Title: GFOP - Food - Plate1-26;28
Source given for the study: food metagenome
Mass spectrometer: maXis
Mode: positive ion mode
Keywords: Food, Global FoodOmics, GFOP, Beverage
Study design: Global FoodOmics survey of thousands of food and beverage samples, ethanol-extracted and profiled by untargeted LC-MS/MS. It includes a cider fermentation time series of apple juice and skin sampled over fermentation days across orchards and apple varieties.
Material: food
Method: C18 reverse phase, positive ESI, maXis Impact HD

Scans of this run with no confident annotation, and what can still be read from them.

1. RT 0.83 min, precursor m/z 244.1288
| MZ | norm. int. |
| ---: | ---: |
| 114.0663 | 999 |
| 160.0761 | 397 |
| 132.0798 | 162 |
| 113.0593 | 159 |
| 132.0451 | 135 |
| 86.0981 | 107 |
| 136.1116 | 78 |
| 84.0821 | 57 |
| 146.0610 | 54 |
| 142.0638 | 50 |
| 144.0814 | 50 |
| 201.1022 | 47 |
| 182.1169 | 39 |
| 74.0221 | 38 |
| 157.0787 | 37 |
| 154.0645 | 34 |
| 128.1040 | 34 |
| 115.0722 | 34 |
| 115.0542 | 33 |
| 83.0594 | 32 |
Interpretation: Ion formula probably C10H18N3O4+. May be an in-source fragment.
Fragment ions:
146.0610 C9H8NO+ (CH10N2O3 lost)
136.1116 C9H14N+
132.0798 C9H10N+
132.0451 C8H6NO+
114.0663 C4H8N3O+
113.0593 C6H9O2+

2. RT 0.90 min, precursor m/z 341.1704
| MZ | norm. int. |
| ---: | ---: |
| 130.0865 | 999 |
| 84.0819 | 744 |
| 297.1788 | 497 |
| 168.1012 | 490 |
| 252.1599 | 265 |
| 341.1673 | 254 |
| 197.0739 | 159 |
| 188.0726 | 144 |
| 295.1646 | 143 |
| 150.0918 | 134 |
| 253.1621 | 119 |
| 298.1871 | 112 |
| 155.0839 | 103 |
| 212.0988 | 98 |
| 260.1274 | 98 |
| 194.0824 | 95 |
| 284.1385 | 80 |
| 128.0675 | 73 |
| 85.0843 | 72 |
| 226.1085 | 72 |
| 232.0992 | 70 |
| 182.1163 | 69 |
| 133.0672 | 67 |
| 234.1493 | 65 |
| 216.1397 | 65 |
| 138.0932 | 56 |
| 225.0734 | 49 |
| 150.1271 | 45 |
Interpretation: Neutral losses: CH2O2 to 295.1646. Small ions: 150.0918 C9H12NO+, 130.0865 C6H12NO2+.

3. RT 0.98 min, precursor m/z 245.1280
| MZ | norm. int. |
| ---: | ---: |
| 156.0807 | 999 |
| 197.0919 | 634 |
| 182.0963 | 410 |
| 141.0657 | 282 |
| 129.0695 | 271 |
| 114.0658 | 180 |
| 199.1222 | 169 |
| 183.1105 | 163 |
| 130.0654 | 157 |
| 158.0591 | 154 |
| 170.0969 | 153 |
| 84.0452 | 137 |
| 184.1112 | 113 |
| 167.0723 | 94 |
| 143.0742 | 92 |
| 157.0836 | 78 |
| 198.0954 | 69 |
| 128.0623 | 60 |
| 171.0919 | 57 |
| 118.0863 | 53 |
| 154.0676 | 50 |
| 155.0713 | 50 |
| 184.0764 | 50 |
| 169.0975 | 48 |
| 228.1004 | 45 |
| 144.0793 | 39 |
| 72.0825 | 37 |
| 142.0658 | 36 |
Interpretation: Likely formula C14H16N2O2 ([M+H]+, ion C14H17N2O2+).
Fragment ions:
199.1222 C13H15N2+ (CH2O2 lost)
184.1112 C13H14N+ (CH3NO2 lost)
184.0764 C12H10NO+ (C2H7NO lost)
182.0963 C13H12N+ (CH5NO2 lost)
171.0919 C11H11N2+ (C3H6O2 lost)
170.0969 C12H12N+ (C2H5NO2 lost)
169.0975 C8H13N2O2+ (C6H4 lost)
158.0591 C10H8NO+ (C4H9NO lost)
156.0807 C11H10N+ (C3H7NO2 lost)
141.0657 C6H9N2O2+
130.0654 C9H8N+
129.0695 C10H9+
118.0863 C5H12NO2+
84.0452 C4H6NO+
Structure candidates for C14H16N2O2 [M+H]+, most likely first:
6-(1H-indol-3-yl)piperidine-2-carboxylic acid, O=C(O)C1CCCC(c2c[nH]c3ccccc23)N1 0.35
not listed 0.65

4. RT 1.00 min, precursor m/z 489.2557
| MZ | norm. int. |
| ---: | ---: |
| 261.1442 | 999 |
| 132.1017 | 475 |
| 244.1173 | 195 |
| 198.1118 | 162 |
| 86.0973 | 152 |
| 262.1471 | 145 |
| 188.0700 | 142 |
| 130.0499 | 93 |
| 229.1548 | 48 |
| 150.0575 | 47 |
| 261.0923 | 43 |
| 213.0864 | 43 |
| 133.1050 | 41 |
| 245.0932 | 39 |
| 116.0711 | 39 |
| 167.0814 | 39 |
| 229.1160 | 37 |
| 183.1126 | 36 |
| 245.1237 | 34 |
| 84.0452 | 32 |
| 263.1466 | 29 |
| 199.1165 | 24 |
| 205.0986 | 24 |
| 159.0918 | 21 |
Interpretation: Small ions: 132.1017 C6H14NO2+, 130.0499 C5H8NO3+.

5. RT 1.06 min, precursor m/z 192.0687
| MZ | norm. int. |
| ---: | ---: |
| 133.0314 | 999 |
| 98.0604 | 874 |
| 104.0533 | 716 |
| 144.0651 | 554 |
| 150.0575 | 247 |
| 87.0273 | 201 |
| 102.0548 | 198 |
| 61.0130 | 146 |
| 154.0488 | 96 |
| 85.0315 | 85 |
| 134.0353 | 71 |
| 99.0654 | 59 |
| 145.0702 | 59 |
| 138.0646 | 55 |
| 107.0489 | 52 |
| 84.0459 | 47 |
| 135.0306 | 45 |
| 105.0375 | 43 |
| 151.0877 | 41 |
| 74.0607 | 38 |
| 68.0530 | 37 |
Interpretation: Likely N-acetyl-dl-methionine, CSCCC(NC(C)=O)C(=O)O (C7H13NO3S, [M+H]+). Likely class: Carboxylic acids and derivatives.
Fragment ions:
150.0575 C5H12NO2S+ (C2H2O lost)
144.0651 C6H10NO3+ (CH4S lost)
133.0314 C5H9O2S+ (C2H5NO lost)
107.0489 C7H7O+ (H7NO2S lost)
105.0375 C4H9OS+ (C3H5NO2 lost)
104.0533 C4H10NS+ (C3H4O3 lost)
102.0548 C4H8NO2+ (C3H6OS lost)
98.0604 C5H8NO+ (C2H6O2S lost)
87.0273 C4H7S+
Structure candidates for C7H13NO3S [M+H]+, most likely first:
N-acetyl-dl-methionine, CSCCC(NC(C)=O)C(=O)O 0.87
not listed 0.13

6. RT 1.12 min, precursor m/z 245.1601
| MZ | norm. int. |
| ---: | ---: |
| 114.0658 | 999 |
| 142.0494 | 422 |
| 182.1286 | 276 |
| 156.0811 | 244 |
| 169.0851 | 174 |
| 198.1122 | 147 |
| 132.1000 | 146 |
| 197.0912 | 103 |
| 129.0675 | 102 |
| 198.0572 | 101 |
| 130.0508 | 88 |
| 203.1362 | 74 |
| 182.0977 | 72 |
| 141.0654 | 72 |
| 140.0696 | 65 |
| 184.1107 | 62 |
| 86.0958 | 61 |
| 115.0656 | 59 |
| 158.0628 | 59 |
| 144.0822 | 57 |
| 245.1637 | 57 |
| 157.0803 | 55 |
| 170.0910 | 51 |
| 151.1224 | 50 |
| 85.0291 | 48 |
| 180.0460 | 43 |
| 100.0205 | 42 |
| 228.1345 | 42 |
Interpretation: Ion formula probably C10H21N4O3+. Likely class: Carboxylic acids and derivatives.
Fragment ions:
228.1345 C10H18N3O3+ (NH3 lost)
182.1286 C9H16N3O+ (CH5NO2 lost)
151.1224 C9H15N2+ (CH6N2O3 lost)
142.0494 C6H8NO3+
141.0654 C6H9N2O2+
130.0508 C5H8NO3+
114.0658 C4H8N3O+
86.0958 C5H12N+
85.0291 C4H5O2+

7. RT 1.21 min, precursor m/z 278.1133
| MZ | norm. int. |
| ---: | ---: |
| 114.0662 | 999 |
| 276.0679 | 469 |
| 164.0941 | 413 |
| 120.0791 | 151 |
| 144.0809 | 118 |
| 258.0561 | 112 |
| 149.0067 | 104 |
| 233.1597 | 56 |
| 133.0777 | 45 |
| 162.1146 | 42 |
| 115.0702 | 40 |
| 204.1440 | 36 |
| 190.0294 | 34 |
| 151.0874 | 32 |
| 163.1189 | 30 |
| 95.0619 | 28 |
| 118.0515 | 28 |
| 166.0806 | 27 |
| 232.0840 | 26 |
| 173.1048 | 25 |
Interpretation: Ion formula probably C13H16N3O4+. The call may need more than this one scan.
Fragment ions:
164.0941 C9H12N2O+•
144.0809 C10H10N+
114.0662 C4H8N3O+

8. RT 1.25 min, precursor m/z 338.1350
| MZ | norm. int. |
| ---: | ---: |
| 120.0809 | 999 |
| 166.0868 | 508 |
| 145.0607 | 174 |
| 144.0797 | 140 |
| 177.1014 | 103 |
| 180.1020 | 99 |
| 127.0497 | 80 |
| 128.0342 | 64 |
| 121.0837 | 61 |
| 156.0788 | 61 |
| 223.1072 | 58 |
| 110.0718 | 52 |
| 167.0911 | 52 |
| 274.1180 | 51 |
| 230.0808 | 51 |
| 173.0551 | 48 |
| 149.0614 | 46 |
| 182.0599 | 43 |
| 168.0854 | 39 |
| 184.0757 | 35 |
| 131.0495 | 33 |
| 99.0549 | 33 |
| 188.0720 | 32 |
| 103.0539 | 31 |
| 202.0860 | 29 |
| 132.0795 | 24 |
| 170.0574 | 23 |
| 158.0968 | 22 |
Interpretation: [M+H]+ of C15H19N3O6; probably Asp-Gly-Phe, NC(CC(=O)O)C(=O)NCC(=O)NC(Cc1ccccc1)C(=O)O or a near isomer.
Fragment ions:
274.1180 C14H16N3O3+ (CH2O2 + H2O lost)
230.0808 C13H12NO3+
223.1072 C11H15N2O3+
182.0599 C12H8NO+
180.1020 C10H14NO2+
177.1014 C10H13N2O+
173.0551 C6H9N2O4+
166.0868 C9H12NO2+
145.0607 C5H9N2O3+
128.0342 C5H6NO3+
127.0497 C5H7N2O2+
120.0809 C8H10N+
110.0718 C5H8N3+
Structure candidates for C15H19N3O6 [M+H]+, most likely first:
Asp-Gly-Phe, NC(CC(=O)O)C(=O)NCC(=O)NC(Cc1ccccc1)C(=O)O 0.72
not listed 0.28

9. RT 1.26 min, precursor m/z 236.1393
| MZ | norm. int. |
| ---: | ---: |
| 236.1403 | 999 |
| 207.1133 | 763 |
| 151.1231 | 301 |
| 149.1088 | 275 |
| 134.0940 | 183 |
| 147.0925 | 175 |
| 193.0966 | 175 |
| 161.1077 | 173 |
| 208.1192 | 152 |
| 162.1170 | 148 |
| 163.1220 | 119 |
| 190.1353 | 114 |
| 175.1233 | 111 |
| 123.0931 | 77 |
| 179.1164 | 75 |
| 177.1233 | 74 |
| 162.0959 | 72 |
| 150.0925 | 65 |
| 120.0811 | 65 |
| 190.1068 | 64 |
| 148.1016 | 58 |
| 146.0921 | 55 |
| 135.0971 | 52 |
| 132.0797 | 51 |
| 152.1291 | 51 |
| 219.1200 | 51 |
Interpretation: Likely formula C12H17N3O2 ([M+H]+, ion C12H18N3O2+).
Fragment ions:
236.1403 C12H18N3O2+ (precursor)
207.1133 C11H15N2O2+ (CH3N lost)
193.0966 C10H13N2O2+ (C2H5N lost)
175.1233 C11H15N2+ (CH3NO2 lost)
163.1220 C10H15N2+ (C2H3NO2 lost)
161.1077 C10H13N2+ (C2H5NO2 lost)
151.1231 C9H15N2+ (C3H3NO2 lost)
147.0925 C9H11N2+ (C3H7NO2 lost)
146.0921 C5H12N3O2+ (C7H6 lost)
120.0811 C8H10N+

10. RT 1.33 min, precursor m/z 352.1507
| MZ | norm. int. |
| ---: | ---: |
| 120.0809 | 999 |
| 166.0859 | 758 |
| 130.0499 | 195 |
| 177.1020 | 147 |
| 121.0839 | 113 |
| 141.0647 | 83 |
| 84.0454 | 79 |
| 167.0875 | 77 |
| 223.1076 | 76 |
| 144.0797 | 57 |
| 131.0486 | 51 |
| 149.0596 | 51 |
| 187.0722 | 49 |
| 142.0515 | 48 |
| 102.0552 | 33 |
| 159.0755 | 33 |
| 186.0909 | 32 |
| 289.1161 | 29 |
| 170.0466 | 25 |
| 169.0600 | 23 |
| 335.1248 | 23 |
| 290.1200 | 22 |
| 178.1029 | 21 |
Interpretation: Tentatively Glu-Gly-Phe, NC(CCC(=O)O)C(=O)NCC(=O)NC(Cc1ccccc1)C(=O)O or a related isomer (C16H21N3O6, [M+H]+).
Fragment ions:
223.1076 C11H15N2O3+
187.0722 C7H11N2O4+
177.1020 C10H13N2O+
166.0859 C9H12NO2+
149.0596 C9H9O2+
131.0486 C9H7O+
130.0499 C5H8NO3+
120.0809 C8H10N+
Structure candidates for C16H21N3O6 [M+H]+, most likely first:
Glu-Gly-Phe, NC(CCC(=O)O)C(=O)NCC(=O)NC(Cc1ccccc1)C(=O)O 0.22
NC(CCC(=O)NCC(=O)NC(Cc1ccccc1)C(=O)O)C(=O)O (in silico) 0.06
not listed 0.72

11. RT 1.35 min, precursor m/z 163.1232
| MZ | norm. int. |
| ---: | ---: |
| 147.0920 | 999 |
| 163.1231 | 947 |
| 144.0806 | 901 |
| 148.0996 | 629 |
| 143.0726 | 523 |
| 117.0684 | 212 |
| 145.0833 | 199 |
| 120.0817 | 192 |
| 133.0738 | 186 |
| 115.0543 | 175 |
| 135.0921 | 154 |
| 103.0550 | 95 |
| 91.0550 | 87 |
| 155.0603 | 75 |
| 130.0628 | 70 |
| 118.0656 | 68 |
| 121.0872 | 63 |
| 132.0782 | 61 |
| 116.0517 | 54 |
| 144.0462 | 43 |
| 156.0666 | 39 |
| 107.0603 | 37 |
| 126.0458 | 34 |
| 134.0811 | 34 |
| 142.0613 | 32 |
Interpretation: Ion formula probably C10H15N2+.

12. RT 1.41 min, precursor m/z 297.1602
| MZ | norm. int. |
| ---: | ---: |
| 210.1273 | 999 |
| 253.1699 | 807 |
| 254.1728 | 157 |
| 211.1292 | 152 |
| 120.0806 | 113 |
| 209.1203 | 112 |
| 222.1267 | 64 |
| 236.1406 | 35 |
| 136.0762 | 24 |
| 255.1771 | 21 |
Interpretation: Neutral losses: CO2 to 253.1699. Ranked ion formulas (unconfirmed): C18H21N2O2+ 0.59. Top candidate: [M+H]+ of C18H20N2O2. Assuming C18H21N2O2+: main product ions: 253.1699 C17H21N2+, 222.1267 C16H16N+, 210.1273 C15H16N+, 120.0806 C8H10N+.

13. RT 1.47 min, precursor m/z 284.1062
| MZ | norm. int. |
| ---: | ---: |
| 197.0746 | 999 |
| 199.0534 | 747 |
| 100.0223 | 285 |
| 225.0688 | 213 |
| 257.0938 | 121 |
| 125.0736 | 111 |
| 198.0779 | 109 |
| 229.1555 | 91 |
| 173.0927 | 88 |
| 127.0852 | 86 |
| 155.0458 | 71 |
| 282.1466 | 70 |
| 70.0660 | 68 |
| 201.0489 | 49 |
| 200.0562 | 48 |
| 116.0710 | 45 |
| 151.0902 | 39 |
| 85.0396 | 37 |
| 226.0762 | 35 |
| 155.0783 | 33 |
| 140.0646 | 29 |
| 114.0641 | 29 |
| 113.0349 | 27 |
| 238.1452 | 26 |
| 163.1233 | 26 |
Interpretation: Ranked ion formulas (unconfirmed): C12H18N3O3S+ 0.48.

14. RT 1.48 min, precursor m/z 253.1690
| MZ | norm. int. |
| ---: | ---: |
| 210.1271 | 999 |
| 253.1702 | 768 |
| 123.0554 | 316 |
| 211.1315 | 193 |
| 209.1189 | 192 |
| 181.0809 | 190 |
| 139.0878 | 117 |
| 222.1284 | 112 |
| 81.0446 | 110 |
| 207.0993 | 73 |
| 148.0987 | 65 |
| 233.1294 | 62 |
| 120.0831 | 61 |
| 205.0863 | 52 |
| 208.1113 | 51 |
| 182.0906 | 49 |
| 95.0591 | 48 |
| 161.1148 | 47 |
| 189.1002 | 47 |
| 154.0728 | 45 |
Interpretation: Small ions: 81.0446 C4H5N2+.

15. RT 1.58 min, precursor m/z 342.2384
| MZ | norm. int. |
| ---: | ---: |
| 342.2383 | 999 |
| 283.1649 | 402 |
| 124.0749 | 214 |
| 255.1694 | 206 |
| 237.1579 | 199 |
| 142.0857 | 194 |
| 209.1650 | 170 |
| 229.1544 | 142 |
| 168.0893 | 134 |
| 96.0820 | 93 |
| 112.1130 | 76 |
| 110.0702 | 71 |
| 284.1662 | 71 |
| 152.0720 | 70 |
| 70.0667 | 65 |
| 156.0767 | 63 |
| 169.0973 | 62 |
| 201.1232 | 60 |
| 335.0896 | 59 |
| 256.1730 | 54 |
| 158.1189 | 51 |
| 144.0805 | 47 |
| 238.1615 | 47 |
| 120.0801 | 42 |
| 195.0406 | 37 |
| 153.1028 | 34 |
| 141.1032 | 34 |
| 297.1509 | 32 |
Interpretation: Neutral losses: C3H9N to 283.1649. Small ions: 169.0973 C8H13N2O2+, 156.0767 C6H10N3O2+, 153.1028 C8H13N2O+, 120.0801 C8H10N+.

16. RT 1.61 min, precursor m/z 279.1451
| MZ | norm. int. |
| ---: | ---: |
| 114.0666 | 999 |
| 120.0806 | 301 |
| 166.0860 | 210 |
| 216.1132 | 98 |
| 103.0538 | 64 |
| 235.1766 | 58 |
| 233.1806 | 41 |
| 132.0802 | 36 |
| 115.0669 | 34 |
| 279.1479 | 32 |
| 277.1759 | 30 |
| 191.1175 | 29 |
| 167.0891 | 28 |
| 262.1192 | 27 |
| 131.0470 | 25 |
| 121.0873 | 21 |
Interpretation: Tentatively CN(CC(=O)NC(Cc1ccccc1)C(=O)O)C(=N)N or a related isomer (C13H18N4O3, [M+H]+).
Fragment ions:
279.1479 C13H19N4O3+ (precursor)
216.1132 C12H14N3O+ (CH5NO2 lost)
166.0860 C9H12NO2+
120.0806 C8H10N+
114.0666 C4H8N3O+
103.0538 C8H7+
Structure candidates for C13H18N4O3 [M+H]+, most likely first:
CN(CC(=O)NC(Cc1ccccc1)C(=O)O)C(=N)N 0.65
not listed 0.35

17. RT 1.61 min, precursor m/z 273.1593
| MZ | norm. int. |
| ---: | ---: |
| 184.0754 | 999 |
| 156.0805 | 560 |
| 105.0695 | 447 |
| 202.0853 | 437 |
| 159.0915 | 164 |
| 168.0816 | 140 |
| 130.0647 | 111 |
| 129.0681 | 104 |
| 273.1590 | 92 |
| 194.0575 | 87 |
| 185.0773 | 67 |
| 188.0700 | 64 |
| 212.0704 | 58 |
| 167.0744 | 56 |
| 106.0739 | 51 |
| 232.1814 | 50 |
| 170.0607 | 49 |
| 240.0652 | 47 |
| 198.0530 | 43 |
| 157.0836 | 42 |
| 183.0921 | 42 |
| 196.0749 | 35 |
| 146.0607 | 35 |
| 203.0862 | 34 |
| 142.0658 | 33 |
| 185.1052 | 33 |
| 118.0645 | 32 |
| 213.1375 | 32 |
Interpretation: Ranked ion formulas (unconfirmed): C16H21N2O2+ 0.72. Top candidate: [M+H]+ of C16H20N2O2. Assuming C16H21N2O2+: fragment formulas: 202.0853 C12H12NO2+, 188.0700 C11H10NO2+, 184.0754 C12H10NO+, 183.0921 C12H11N2+, 170.0607 C11H8NO+, 168.0816 C12H10N+, 159.0915 C10H11N2+, 156.0805 C11H10N+, 130.0647 C9H8N+, 105.0695 C8H9+.

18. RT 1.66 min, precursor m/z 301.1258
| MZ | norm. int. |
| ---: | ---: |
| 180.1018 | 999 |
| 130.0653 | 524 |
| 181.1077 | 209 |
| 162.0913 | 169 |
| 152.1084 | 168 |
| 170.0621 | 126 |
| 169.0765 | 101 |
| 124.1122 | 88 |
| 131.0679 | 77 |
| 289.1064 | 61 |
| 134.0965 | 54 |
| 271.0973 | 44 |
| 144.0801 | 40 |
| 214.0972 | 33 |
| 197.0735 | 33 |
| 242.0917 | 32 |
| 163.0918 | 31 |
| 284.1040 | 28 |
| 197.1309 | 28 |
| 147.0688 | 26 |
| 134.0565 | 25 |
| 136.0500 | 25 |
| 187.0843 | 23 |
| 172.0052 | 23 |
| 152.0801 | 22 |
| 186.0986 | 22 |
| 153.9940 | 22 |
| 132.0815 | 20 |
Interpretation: Ion formula probably C13H18N4NaO3+. Another ion of the same compound would help confirm this.
Fragment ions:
180.1018 C10H14NO2+
169.0765 C11H9N2+
162.0913 C10H12NO+
134.0965 C9H12N+
130.0653 C9H8N+
124.1122 C8H14N+

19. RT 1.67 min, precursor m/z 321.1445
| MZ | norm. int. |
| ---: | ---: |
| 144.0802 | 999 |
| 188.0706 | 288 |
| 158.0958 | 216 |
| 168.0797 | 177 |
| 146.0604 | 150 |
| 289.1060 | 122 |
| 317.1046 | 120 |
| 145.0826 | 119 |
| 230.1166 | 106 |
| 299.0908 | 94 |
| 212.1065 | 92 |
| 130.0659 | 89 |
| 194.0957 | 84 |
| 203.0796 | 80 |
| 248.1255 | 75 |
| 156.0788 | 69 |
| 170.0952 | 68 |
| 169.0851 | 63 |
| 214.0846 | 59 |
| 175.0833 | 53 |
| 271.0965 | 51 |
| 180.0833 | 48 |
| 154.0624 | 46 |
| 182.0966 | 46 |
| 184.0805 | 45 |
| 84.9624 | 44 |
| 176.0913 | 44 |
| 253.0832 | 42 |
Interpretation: Likely formula C16H20N2O5 ([M+H]+, ion C16H21N2O5+).
Fragment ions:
230.1166 C14H16NO2+ (C2H5NO3 lost)
212.1065 C14H14NO+
194.0957 C14H12N+
188.0706 C11H10NO2+
182.0966 C13H12N+
176.0913 C7H14NO4+
158.0958 C11H12N+
146.0604 C9H8NO+
144.0802 C10H10N+
130.0659 C9H8N+
Structure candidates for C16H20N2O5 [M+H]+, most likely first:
O=C(O)C1Cc2c([nH]c3ccccc23)C(CC(O)C(O)CO)N1 (in silico) 0.19
not listed 0.81
